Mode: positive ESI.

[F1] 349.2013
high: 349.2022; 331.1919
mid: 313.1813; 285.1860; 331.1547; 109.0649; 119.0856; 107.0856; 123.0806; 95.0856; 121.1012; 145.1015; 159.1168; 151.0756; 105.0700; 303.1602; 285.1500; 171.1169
Ion C20H29O5+, likely [M+H]+ of C20H28O5; structure open. (p = 0.89). Retention time: 463 s.
Peak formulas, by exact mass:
  95.0856 C7H11+
  105.0700 C8H9+
  107.0856 C8H11+
  109.0649 C7H9O+
  119.0856 C9H11+
  121.1012 C9H13+
  123.0806 C8H11O+
  145.1015 C11H13+
  151.0756 C9H11O2+ (loss of C11H18O3)
  159.1168 C12H15+ (loss of C8H14O5)
  171.1169 C13H15+ (loss of C7H14O5)
  285.1860 C19H25O2+ (loss of CH2O2 + H2O)
  303.1602 C18H23O4+ (loss of C2H6O)
  349.2022 C20H29O5+ precursor

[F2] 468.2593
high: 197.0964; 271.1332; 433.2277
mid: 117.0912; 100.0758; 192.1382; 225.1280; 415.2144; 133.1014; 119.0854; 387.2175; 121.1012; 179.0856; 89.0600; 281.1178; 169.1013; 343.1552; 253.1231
Ion formula C24H38NO8+; adduct and structure open. A better scan would help confirm this. (p = 0.96). Retention time: 475 s.
Peak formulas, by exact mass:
  89.0600 C4H9O2+
  117.0912 C6H13O2+
  119.0854 C9H11+
  121.1012 C9H13+
  133.1014 C10H13+
  169.1013 C13H13+
  179.0856 C14H11+
  192.1382 C12H18NO+
  197.0964 C14H13O+
  225.1280 C16H17O+
  253.1231 C17H17O2+
  387.2175 C23H31O5+ (loss of CH7NO3)

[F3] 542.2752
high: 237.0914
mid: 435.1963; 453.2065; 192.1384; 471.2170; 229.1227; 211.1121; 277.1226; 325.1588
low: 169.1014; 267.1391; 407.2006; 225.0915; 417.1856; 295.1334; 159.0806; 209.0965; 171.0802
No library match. Formula: undetermined. Low-mass fragments fit 171.0802 C12H11O+, 169.1014 C13H13+. Retention time: 478 s.

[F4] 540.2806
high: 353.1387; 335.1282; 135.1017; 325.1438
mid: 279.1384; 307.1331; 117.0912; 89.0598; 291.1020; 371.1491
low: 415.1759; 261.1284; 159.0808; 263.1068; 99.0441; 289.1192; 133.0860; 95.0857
Ion formula probably C27H42NO10+. Some main peaks are unassigned, so the spectrum may be mixed. Retention time: 459 s.

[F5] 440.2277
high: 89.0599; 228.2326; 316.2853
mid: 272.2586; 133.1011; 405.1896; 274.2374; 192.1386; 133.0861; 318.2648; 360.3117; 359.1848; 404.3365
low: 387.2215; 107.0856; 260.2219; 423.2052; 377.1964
Ion formula probably C22H34NO8+. A better scan would help confirm this. (p = 0.89). Retention time: 476 s.
Peak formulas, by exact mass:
  89.0599 C4H9O2+
  107.0856 C8H11+
  133.0861 C6H13O3+
  133.1011 C10H13+
  192.1386 C12H18NO+
  228.2326 C14H30NO+
  260.2219 C14H30NO3+ (loss of C8H4O5)
  359.1848 C21H27O5+ (loss of CH7NO3)
  377.1964 C21H29O6+ (loss of CH5NO2)

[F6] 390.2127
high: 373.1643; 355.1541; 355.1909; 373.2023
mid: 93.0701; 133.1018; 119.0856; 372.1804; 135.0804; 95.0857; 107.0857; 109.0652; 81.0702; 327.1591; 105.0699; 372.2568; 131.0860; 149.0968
Ion formula C18H32NO8+; adduct and structure open. A better scan would help confirm this. (p = 0.95). Retention time: 463 s.
Peak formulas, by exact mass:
  81.0702 C6H9+
  93.0701 C7H9+
  95.0857 C7H11+
  105.0699 C8H9+
  107.0857 C8H11+
  109.0652 C7H9O+
  119.0856 C9H11+
  131.0860 C10H11+
  133.1018 C10H13+
  135.0804 C9H11O+
  149.0968 C10H13O+

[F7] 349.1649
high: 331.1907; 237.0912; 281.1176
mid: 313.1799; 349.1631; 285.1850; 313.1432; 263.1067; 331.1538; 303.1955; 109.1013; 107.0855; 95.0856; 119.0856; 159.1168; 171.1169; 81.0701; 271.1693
Ion C19H25O6+, likely [M+H]+ of C19H24O6; structure open. (p = 0.83). Retention time: 471 s.
Peak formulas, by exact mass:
  81.0701 C6H9+
  95.0856 C7H11+
  107.0855 C8H11+
  109.1013 C8H13+
  119.0856 C9H11+
  159.1168 C12H15+ (loss of C7H10O6)
  171.1169 C13H15+ (loss of C6H10O6)
  237.0912 C16H13O2+ (loss of C3H12O4)
  263.1067 C18H15O2+ (loss of CH10O4)
  271.1693 C18H23O2+ (loss of CH2O4)
  281.1176 C18H17O3+ (loss of CH8O3)
  313.1432 C19H21O4+ (loss of 2 H2O)
  331.1538 C19H23O5+ (loss of H2O)
  349.1631 C19H25O6+ precursor

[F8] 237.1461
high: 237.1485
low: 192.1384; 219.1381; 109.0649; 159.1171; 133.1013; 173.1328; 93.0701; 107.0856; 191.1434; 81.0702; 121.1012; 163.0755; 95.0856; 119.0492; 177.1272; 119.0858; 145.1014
Ion formula probably C14H21O3+. (p = 0.85). Retention time: 485 s.
Peak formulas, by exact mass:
  81.0702 C6H9+ (loss of C8H12O3)
  93.0701 C7H9+ (loss of C7H12O3)
  95.0856 C7H11+ (loss of C7H10O3)
  107.0856 C8H11+ (loss of C6H10O3)
  109.0649 C7H9O+ (loss of C7H12O2)
  119.0492 C8H7O+ (loss of C6H14O2)
  119.0858 C9H11+ (loss of C5H10O3)
  121.1012 C9H13+ (loss of C5H8O3)
  133.1013 C10H13+ (loss of C4H8O3)
  145.1014 C11H13+ (loss of C3H8O3)
  159.1171 C12H15+ (loss of C2H6O3)
  163.0755 C10H11O2+ (loss of C4H10O)
  173.1328 C13H17+ (loss of CH2O2 + H2O)
  177.1272 C12H17O+ (loss of C2H4O2)
  191.1434 C13H19O+ (loss of CH2O2)
  219.1381 C14H19O2+ (loss of H2O)
  237.1485 C14H21O3+ precursor

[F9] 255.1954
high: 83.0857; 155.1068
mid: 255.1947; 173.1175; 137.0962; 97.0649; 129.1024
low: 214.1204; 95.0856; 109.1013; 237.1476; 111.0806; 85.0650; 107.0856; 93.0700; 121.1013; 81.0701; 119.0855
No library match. Tentative formulas, best first: C15H27O3+, score 0.80. Assuming C15H27O3+: fragments: 173.1175 C9H17O3+, 155.1068 C9H15O2+, 137.0962 C9H13O+, 121.1013 C9H13+, 119.0855 C9H11+, 111.0806 C7H11O+, 109.1013 C8H13+, 107.0856 C8H11+, 97.0649 C6H9O+, 95.0856 C7H11+, 93.0700 C7H9+, 85.0650 C5H9O+, 83.0857 C6H11+, 81.0701 C6H9+. Retention time: 481 s.

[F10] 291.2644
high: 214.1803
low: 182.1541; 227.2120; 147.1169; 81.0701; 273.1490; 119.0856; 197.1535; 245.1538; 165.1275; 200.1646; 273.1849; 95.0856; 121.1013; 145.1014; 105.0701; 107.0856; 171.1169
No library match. Tentative formulas, best first: C15H35N2O3+, score 0.10. Low-mass fragments fit 81.0701 C6H9+. Retention time: 467 s.

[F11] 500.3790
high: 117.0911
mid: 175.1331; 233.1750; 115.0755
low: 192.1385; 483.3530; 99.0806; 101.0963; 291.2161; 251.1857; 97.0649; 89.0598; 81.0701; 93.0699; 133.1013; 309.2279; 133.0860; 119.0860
[M+NH4]+ of C24H50O9, probably PPG (8), CC(O)COC(C)COC(C)COC(C)COC(C)COC(C)COC(C)COC(C)CO. (p = 0.75). Retention time: 478 s.
Candidates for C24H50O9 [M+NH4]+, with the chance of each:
  PPG (8), CC(O)COC(C)COC(C)COC(C)COC(C)COC(C)COC(C)COC(C)CO 75%
  OCCCOCCCOCCCOCCCOCCCOCCCOCCCOCCCO 5%
  CC(O)COC(C)COC(C)COC(C)COCC(C)OCC(C)OCC(C)OCC(C)O 4%
  something else 16%
Peak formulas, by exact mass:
  99.0806 C6H11O+
  101.0963 C6H13O+
  115.0755 C6H11O2+
  117.0911 C6H13O2+
  175.1331 C9H19O3+
  192.1385 C12H18NO+
  233.1750 C12H25O4+
  483.3530 C24H51O9+ (loss of NH3)

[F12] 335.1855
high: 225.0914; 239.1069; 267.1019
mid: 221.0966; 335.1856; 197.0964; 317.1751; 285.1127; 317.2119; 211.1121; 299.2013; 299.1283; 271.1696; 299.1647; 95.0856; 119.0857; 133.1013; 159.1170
Ion formula probably C19H27O5+. (p = 0.82). Retention time: 463 s.
Peak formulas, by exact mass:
  95.0856 C7H11+
  119.0857 C9H11+
  133.1013 C10H13+
  159.1170 C12H15+ (loss of C7H12O5)
  221.0966 C16H13O+ (loss of C3H14O4)
  239.1069 C16H15O2+ (loss of C3H12O3)
  271.1696 C18H23O2+ (loss of CH2O2 + H2O)
  299.1647 C19H23O3+ (loss of 2 H2O)
  317.1751 C19H25O4+ (loss of H2O)
  335.1856 C19H27O5+ precursor

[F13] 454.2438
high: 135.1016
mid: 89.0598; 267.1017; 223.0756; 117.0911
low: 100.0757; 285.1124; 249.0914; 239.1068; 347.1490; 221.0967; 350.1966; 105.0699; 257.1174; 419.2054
Ion formula probably C23H36NO8+. (p = 0.52). Retention time: 480 s.
Peak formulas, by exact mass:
  89.0598 C4H9O2+
  117.0911 C6H13O2+
  135.1016 C6H15O3+
  223.0756 C15H11O2+
  239.1068 C16H15O2+
  249.0914 C17H13O2+

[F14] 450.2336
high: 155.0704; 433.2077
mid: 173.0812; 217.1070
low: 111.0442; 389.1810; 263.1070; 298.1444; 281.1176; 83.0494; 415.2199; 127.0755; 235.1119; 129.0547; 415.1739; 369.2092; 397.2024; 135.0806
[M+NH4]+ of C20H32O10; a weak lead is 1,4,7,14,17,20-hexaoxacyclohexacosane-8,13,21,26-tetrone, O=C1CCCCC(=O)OCCOCCOC(=O)CCCCC(=O)OCCOCCO1 or something close to it. Likely class: Carboxylic acids and derivatives. (p = 0.51). Retention time: 457 s.
Candidates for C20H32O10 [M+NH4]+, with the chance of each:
  1,4,7,14,17,20-hexaoxacyclohexacosane-8,13,21,26-tetrone, O=C1CCCCC(=O)OCCOCCOC(=O)CCCCC(=O)OCCOCCO1 33%
  something else 67%
Peak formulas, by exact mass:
  83.0494 C5H7O+
  111.0442 C6H7O2+
  127.0755 C7H11O2+
  155.0704 C8H11O3+
  173.0812 C8H13O4+
  217.1070 C10H17O5+
  389.1810 C18H29O9+ (loss of C2H7NO)
  433.2077 C20H33O10+ (loss of NH3)

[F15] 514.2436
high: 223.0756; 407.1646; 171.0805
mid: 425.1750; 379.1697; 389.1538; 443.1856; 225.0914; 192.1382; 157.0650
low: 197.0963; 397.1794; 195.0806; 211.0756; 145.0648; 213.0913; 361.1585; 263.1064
Ion C28H36NO8+, likely [M+NH4]+ of C28H32O8; structure open. (p = 0.90). Retention time: 475 s.
Peak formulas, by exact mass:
  145.0648 C10H9O+
  157.0650 C11H9O+
  171.0805 C12H11O+
  192.1382 C12H18NO+
  195.0806 C14H11O+
  197.0963 C14H13O+
  211.0756 C14H11O2+
  213.0913 C14H13O2+
  223.0756 C15H11O2+
  225.0914 C15H13O2+
  263.1064 C18H15O2+
  379.1697 C27H23O2+ (loss of CH13NO6)
  397.1794 C27H25O3+ (loss of CH11NO5)
  425.1750 C28H25O4+ (loss of H11NO4)
  443.1856 C28H27O5+ (loss of H9NO3)

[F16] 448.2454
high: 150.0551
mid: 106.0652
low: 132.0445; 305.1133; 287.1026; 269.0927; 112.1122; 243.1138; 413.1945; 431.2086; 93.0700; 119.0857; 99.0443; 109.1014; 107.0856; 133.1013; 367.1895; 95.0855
Ion formula probably C23H34N3O6+. (p = 0.62). Retention time: 469 s.
Candidates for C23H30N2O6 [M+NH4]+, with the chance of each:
  O=C(Nc1ccc(Cc2ccc(NC(=O)OCCCCO)cc2)cc1)OCCCCO 14%
  something else 86%
Peak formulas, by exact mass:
  106.0652 C7H8N+
  112.1122 C7H14N+
  132.0445 C8H6NO+
  150.0551 C8H8NO2+
  287.1026 C15H15N2O4+ (loss of C8H19NO2)
  305.1133 C15H17N2O5+ (loss of C8H17NO)

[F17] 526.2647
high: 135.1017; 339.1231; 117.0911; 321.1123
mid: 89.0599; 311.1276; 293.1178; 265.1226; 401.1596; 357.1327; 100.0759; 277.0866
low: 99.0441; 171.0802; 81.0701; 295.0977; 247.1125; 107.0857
Ion C26H40NO10+, likely [M+NH4]+ of C26H36O10; structure open. (p = 0.87). Retention time: 467 s.
Peak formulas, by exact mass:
  81.0701 C6H9+
  89.0599 C4H9O2+
  99.0441 C5H7O2+
  107.0857 C8H11+
  117.0911 C6H13O2+
  135.1017 C6H15O3+
  171.0802 C12H11O+
  247.1125 C18H15O+
  265.1226 C18H17O2+
  277.0866 C18H13O3+

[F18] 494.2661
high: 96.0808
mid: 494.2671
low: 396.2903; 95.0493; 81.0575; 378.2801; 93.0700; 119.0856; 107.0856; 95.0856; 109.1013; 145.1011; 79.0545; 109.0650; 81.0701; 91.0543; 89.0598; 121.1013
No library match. Tentative formulas, best first: C26H41NO6P+, score 0.66; C28H36N3O5+, score 0.08. If right, neutral C26H40NO6P, [M+H]+. Assuming C26H41NO6P+: fragment formulas: 396.2903 C26H38NO2+, 96.0808 C6H10N+, 95.0493 C6H7O+. Losses from the precursor: H3PO4 to 396.2903. Retention time: 471 s.

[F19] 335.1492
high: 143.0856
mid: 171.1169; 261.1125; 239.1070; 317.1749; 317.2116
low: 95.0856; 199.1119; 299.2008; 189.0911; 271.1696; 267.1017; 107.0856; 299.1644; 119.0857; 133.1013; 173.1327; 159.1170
Ion formula probably C18H23O6+. (p = 0.75). Retention time: 471 s.
Peak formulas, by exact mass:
  95.0856 C7H11+
  107.0856 C8H11+
  119.0857 C9H11+
  133.1013 C10H13+
  143.0856 C11H11+ (loss of C7H12O6)
  159.1170 C12H15+ (loss of C6H8O6)
  171.1169 C13H15+ (loss of C5H8O6)
  173.1327 C13H17+ (loss of C5H6O6)
  189.0911 C12H13O2+ (loss of C6H10O4)
  199.1119 C14H15O+ (loss of C4H8O5)
  239.1070 C16H15O2+ (loss of C2H8O4)
  261.1125 C15H17O4+ (loss of C3H6O2)
  267.1017 C17H15O3+ (loss of CH8O3)

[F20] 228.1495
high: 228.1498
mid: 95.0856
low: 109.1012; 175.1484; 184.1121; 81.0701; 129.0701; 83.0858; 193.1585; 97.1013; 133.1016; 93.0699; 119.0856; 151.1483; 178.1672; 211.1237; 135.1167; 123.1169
Ion formula C14H18N3+; adduct and structure open. A better scan would help confirm this. (p = 0.96). Retention time: 480 s.
Peak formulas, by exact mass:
  81.0701 C6H9+ (loss of C8H9N3)
  83.0858 C6H11+ (loss of C8H7N3)
  93.0699 C7H9+ (loss of C7H9N3)
  95.0856 C7H11+ (loss of C7H7N3)
  97.1013 C7H13+ (loss of C7H5N3)
  109.1012 C8H13+ (loss of C6H5N3)
  119.0856 C9H11+ (loss of C5H7N3)
  123.1169 C9H15+ (loss of C5H3N3)
  129.0701 C10H9+ (loss of C4H9N3)
  133.1016 C10H13+ (loss of C4H5N3)
  135.1167 C10H15+ (loss of C4H3N3)
  184.1121 C13H14N+ (loss of CH4N2)
  211.1237 C14H15N2+ (loss of NH3)
  228.1498 C14H18N3+ precursor

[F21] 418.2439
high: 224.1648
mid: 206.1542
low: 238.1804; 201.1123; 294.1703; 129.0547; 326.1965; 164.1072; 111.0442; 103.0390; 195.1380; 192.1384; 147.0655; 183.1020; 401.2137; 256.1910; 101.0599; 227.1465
Ion formula probably C20H36NO8+. (p = 0.74). Retention time: 482 s.
Peak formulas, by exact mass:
  103.0390 C4H7O3+
  111.0442 C6H7O2+
  129.0547 C6H9O3+
  164.1072 C10H14NO+
  192.1384 C12H18NO+
  195.1380 C12H19O2+
  201.1123 C10H17O4+
  206.1542 C13H20NO+
  224.1648 C13H22NO2+ (loss of C7H14O6)
  238.1804 C14H24NO2+ (loss of C6H12O6)
  326.1965 C17H28NO5+ (loss of C3H8O3)

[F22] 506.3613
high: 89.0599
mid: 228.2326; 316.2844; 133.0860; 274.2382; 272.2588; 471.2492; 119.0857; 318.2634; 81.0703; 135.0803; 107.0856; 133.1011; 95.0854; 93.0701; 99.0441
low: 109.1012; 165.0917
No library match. Tentative formulas, best first: C26H53NO6P+, score 0.59. If right, neutral C26H52NO6P, [M+H]+. Assuming C26H53NO6P+: assigned ions: 316.2844 C18H38NO3+, 274.2382 C15H32NO3+, 272.2588 C16H34NO2+, 228.2326 C14H30NO+, 165.0917 C10H13O2+, 135.0803 C9H11O+, 133.1011 C10H13+, 119.0857 C9H11+, 109.1012 C8H13+, 107.0856 C8H11+, 99.0441 C5H7O2+, 95.0854 C7H11+, 93.0701 C7H9+, 81.0703 C6H9+. Retention time: 482 s.

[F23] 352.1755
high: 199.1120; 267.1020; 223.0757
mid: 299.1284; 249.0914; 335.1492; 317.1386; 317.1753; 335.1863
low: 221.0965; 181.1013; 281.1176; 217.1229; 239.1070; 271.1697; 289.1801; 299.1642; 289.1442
Ion C18H26NO6+, likely [M+NH4]+ of C18H22O6; structure open. (p = 0.87). Retention time: 459 s.
Peak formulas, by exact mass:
  181.1013 C14H13+ (loss of C4H13NO6)
  199.1120 C14H15O+ (loss of C4H11NO5)
  217.1229 C14H17O2+ (loss of C4H9NO4)
  221.0965 C16H13O+ (loss of C2H13NO5)
  223.0757 C15H11O2+ (loss of C3H15NO4)
  239.1070 C16H15O2+ (loss of C2H11NO4)
  249.0914 C17H13O2+ (loss of CH13NO4)
  267.1020 C17H15O3+ (loss of CH11NO3)
  281.1176 C18H17O3+ (loss of H9NO3)
  289.1442 C17H21O4+ (loss of CH5NO2)
  299.1284 C18H19O4+ (loss of 2 H2O + NH3)
  317.1386 C18H21O5+ (loss of H2O + NH3)
  335.1492 C18H23O6+ (loss of NH3)

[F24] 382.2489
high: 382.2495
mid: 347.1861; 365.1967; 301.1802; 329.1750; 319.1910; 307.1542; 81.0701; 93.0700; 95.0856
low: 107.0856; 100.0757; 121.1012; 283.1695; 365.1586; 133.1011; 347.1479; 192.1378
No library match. Formula: undetermined. Low-mass fragments fit 133.1011 C10H13+, 121.1012 C9H13+, 107.0856 C8H11+, 100.0757 C5H10NO+, 95.0856 C7H11+, 93.0700 C7H9+, 81.0701 C6H9+. Retention time: 479 s.

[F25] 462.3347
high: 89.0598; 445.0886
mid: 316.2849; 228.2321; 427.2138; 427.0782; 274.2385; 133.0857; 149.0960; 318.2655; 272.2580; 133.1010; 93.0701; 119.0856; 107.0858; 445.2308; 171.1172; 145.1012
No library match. Formula: undetermined. Low-mass fragments fit 171.1172 C13H15+, 149.0960 C10H13O+, 145.1012 C11H13+, 133.1010 C10H13+, 133.0857 C6H13O3+, 119.0856 C9H11+, 107.0858 C8H11+, 93.0701 C7H9+, 89.0598 C4H9O2+. Retention time: 480 s.

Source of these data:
Source given for the study: environmental samples
Mass spectrometer: Q Exactive
Study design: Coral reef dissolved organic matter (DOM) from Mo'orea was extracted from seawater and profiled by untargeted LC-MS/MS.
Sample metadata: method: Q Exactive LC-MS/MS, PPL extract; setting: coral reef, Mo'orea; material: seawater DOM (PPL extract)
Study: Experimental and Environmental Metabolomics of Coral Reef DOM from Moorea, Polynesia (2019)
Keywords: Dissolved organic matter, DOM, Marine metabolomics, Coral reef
